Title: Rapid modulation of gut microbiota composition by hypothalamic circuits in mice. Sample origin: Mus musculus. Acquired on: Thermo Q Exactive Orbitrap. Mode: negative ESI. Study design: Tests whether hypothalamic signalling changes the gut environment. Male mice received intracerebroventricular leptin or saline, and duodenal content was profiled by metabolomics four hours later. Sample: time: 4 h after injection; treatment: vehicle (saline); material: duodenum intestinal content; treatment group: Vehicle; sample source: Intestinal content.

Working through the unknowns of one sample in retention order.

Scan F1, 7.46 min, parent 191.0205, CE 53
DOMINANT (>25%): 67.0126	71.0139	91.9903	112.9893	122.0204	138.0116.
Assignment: Ion formula probably C6H7O7-. This ion alone may not settle the call.

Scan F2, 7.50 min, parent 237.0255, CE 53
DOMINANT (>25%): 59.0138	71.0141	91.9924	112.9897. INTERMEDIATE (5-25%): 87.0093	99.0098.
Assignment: Ion formula probably C7H9O9-. This ion alone may not settle the call. Much of the strong signal is not assigned to this ion.

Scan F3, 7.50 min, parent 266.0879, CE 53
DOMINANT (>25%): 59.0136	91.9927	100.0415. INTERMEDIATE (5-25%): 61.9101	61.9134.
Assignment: The ion is C9H16NO8-. A better scan would help confirm this.

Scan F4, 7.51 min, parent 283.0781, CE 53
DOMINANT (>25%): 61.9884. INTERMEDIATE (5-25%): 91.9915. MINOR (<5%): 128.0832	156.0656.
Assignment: Candidate ion formulas, none certain: C8H15N2O9- (57% of fragment height).

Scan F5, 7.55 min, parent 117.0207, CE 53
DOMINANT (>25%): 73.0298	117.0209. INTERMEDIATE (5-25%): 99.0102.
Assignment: Mass differences fit CO2 to 73.0298. By mass alone: 73.0298 C3H5O2-.

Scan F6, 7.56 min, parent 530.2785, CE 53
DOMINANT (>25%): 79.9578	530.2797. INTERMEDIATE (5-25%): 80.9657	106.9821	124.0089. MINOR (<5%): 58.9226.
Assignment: Likely formula C26H45NO8S ([M-H]-, ion C26H44NO8S-). Estimated probability 0.83.
Peak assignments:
80.9657 = HO3S-
530.2797 = C26H44NO8S- (precursor)

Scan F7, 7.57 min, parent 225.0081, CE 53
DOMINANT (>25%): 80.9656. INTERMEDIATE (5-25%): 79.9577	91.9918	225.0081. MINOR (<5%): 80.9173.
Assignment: Candidate ion formulas, none certain: C7H5N4O3S- (58% of fragment height).

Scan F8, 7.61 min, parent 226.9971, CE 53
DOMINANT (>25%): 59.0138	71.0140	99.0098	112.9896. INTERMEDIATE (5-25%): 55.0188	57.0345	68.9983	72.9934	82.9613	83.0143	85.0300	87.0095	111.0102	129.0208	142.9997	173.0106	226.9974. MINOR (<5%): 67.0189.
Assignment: Mass differences fit H3PO4 to 129.0208. By mass alone: 85.0300 C4H5O2-, 83.0143 C4H3O2-, 72.9934 C2HO3-, 71.0140 C3H3O2-, 59.0138 C2H3O2-, 57.0345 C3H5O-, 55.0188 C3H3O-.
